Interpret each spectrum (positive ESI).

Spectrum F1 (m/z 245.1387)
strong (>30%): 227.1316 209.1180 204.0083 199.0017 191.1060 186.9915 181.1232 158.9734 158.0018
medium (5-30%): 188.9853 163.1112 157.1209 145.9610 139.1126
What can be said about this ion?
Ion formula probably C12H21O5+. Retention 14.1 min.

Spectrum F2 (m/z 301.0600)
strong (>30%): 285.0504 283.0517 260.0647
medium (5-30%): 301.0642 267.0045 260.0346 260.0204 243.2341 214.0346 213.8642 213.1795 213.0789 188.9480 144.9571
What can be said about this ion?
Neutral losses: H2O to 283.0517. Retention 14.1 min.

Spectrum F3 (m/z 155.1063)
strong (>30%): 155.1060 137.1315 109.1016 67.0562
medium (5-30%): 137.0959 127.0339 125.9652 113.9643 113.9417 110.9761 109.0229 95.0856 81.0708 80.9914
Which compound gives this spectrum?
Likely formula C9H14O2 ([M+H]+, ion C9H15O2+). Retention 14.2 min.

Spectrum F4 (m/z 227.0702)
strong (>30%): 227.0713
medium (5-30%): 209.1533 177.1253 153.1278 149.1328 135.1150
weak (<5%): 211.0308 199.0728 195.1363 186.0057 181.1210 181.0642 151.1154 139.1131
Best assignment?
Neutral losses: CH2O2 to 181.0642. Retention 14.2 min.

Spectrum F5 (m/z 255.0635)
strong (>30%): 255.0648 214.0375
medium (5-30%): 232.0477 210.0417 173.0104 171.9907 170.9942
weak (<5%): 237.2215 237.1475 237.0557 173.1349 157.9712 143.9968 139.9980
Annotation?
Tentative formulas, best first: C10H11N2O6+ (score 0.16, explains 45%). Retention 14.4 min.

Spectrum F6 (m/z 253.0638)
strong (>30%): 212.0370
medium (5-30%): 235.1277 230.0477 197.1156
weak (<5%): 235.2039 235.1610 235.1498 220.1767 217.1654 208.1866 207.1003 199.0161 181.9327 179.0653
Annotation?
Tentative formulas, best first: C11H13N2O3S+ (score 0.12, explains 35%). Retention 14.4 min.

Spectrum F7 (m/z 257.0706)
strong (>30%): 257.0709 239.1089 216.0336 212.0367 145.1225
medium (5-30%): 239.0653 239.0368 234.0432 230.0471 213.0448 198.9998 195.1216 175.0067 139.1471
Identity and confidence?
No confident match or formula. Retention 14.4 min.

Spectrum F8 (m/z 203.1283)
strong (>30%): 185.1172 [C10H17O3+ (H2O lost)]
medium (5-30%): 139.1119 [C9H15O+ (CH2O2 + H2O lost)] 121.0994
weak (<5%): 161.0966 157.1223 149.0967 147.0795 145.1204 131.0849
Which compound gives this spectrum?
Tentatively Sebacic acid, O=C(O)CCCCCCCCC(=O)O or a related isomer (C10H18O4, [M+H]+). Class: Fatty Acyls. Retention 14.4 min.
Chance of each structure for C10H18O4 [M+H]+: Sebacic acid, O=C(O)CCCCCCCCC(=O)O (44%); other (56%)

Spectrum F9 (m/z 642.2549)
strong (>30%): 567.2228 [C24H35N6O8S+ (C2H5NO2 lost)] 470.1711 240.1105
medium (5-30%): 642.2566 [C26H40N7O10S+ precursor] 444.1959 395.1433 367.1543 337.1618 324.1403 213.0559 212.1158 173.0910 149.0978 [C10H13O+]
weak (<5%): 223.0827
What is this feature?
Likely formula C26H39N7O10S ([M+H]+, ion C26H40N7O10S+). Class: Carboxylic acids and derivatives. Retention 14.5 min.
Chance of each structure for C26H39N7O10S [M+H]+: COc1cc(C)c(S(=O)(=O)NC(N)=NCCCC(NC(=O)N2CCCC2C(=O)NCC(=O)O)C(=O)NCC(=O)O)c(C)c1C (in silico) (16%); other (84%)

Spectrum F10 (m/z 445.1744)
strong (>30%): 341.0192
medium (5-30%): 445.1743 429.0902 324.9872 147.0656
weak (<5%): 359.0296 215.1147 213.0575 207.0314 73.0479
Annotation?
Reads as siloxane background ion. Retention 14.5 min.

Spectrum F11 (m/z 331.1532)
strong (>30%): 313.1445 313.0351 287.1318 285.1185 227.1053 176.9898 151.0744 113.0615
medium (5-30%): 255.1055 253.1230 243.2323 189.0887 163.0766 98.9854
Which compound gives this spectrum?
Ion formula probably C19H23O5+. This scan alone may not settle the call. Much of the strong signal is not assigned to this ion. Retention 14.5 min.

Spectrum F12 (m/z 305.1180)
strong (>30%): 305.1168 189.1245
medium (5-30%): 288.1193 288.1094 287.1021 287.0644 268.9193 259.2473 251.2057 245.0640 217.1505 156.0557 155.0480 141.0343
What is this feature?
Not annotated. Retention 14.6 min.

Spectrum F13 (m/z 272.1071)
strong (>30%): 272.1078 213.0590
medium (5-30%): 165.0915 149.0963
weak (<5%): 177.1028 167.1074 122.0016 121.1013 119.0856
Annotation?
Tentative formulas, best first: C11H18N3O3S+ (score 0.66, explains 100%). Top candidate: [M+H]+ of C11H17N3O3S. Under C11H18N3O3S+: fragments: 213.0590 C10H13O3S+, 165.0915 C10H13O2+, 149.0963 C10H13O+, 121.1013 C9H13+, 119.0856 C9H11+. Retention 14.7 min.

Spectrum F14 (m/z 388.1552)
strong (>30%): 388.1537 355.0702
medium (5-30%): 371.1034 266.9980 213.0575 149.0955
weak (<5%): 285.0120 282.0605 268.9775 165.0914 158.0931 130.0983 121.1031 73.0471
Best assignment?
Reads as siloxane background ion. Retention 14.8 min.

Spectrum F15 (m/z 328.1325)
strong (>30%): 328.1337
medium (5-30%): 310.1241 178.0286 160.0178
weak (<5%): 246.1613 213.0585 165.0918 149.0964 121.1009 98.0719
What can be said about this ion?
Tentative formulas, best first: C22H18NO2+ (score 0.76, explains 91%); C14H22N3O4S+ (score 0.23, explains 100%). Top candidate: [M+H]+ of C22H17NO2. Neutral losses: H2O to 310.1241. Retention 14.9 min.

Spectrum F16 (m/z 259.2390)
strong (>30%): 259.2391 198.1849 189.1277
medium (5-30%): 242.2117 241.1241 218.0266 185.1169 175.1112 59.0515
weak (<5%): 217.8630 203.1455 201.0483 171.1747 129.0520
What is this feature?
Ion formula probably C14H31N2O2+. Retention 15.0 min.

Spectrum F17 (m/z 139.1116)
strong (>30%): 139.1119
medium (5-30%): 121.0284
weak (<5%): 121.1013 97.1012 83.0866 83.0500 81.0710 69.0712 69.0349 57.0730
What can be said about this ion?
Likely formula C9H14O ([M+H]+, ion C9H15O+). Retention 15.4 min.

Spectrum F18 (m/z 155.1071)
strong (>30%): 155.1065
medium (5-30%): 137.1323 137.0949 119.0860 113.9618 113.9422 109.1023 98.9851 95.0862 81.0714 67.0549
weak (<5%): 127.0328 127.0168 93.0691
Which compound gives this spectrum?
Ion formula C9H15O2+; adduct and structure open. Retention 15.5 min.

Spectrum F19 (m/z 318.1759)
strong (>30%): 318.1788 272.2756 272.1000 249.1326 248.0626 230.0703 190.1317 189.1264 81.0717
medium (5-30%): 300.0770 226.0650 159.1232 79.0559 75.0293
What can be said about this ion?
By mass alone: 79.0559 C6H7+. Retention 15.7 min.

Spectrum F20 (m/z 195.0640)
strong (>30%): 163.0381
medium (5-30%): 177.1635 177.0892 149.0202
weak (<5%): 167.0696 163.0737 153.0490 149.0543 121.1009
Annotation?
Neutral losses: CH4O to 163.0381. Retention 15.8 min.

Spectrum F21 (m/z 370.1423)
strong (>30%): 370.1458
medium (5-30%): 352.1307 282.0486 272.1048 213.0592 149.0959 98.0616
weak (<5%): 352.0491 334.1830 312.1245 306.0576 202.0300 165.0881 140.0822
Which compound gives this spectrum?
Tentative formulas, best first: C19H20N3O5+ (score 0.19, explains 69%). Neutral losses: H2O to 352.1307. By mass alone: 98.0616 C5H8NO+. Retention 15.8 min.

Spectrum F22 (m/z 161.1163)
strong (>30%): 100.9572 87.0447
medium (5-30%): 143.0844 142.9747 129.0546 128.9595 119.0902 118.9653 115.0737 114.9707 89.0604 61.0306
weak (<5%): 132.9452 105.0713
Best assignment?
By mass alone: 89.0604 C4H9O2+, 87.0447 C4H7O2+. Retention 15.9 min.

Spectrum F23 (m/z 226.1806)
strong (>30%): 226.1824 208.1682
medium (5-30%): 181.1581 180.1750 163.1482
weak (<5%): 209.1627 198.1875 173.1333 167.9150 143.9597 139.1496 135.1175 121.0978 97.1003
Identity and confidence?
Ion formula probably C13H24NO2+. This scan alone may not settle the call. Retention 15.9 min.

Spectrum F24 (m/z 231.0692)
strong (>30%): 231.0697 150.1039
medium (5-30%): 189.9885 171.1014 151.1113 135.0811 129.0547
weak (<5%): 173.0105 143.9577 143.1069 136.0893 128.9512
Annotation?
Tentative formulas, best first: C10H15O4S+ (score 0.89, explains 67%). Top candidate: [M+H]+ of C10H14O4S. Under C10H15O4S+: fragment formulas: 171.1014 C9H15O3+, 151.1113 C10H15O+, 135.0811 C9H11O+, 129.0547 C6H9O3+. Neutral losses: SO3 to 151.1113. Retention 16.0 min.

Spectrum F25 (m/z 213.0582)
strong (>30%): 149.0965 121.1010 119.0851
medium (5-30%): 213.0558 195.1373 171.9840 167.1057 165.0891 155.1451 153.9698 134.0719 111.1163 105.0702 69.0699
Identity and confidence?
Tentative formulas, best first: C10H13O3S+ (score 0.42, explains 45%). By mass alone: 105.0702 C8H9+, 69.0699 C5H9+. Retention 16.1 min.

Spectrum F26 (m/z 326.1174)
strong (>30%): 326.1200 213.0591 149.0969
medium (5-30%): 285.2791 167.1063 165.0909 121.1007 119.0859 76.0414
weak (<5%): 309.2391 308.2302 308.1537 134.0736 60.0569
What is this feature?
Tentative formulas, best first: C14H20N3O4S+ (score 0.17, explains 66%). By mass alone: 119.0859 C9H11+. Retention 16.2 min.

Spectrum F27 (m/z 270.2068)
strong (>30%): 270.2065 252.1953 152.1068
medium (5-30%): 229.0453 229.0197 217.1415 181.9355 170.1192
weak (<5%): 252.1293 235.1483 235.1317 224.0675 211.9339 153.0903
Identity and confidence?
Tentative formulas, best first: C15H28NO3+ (score 0.92, explains 45%). Top candidate: [M+H]+ of C15H27NO3. Under C15H28NO3+: peaks explained: 252.1953 C15H26NO2+, 170.1192 C9H16NO2+, 152.1068 C9H14NO+. Neutral losses: H2O to 252.1953. Retention 16.3 min.

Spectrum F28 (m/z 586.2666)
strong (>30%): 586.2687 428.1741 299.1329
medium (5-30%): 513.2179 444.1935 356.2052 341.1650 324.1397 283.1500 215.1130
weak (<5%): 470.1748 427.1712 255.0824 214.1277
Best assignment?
Tentative formulas, best first: C28H44NO10S+ (score 0.12, explains 100%). Retention 16.4 min.

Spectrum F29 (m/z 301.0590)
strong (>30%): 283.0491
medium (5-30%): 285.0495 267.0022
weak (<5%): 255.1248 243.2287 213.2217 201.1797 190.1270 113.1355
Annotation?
Tentative formulas, best first: C11H14N2O6P+ (score 0.45, explains 37%); C9H17O9S+ (score 0.37, explains 37%). Neutral losses: H2O to 283.0491. Retention 16.4 min.

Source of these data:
Mass spectrometer: TripleTOF 5600
Study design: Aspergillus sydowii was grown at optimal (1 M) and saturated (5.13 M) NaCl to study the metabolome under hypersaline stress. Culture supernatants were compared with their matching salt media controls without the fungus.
Run type: blank
Method: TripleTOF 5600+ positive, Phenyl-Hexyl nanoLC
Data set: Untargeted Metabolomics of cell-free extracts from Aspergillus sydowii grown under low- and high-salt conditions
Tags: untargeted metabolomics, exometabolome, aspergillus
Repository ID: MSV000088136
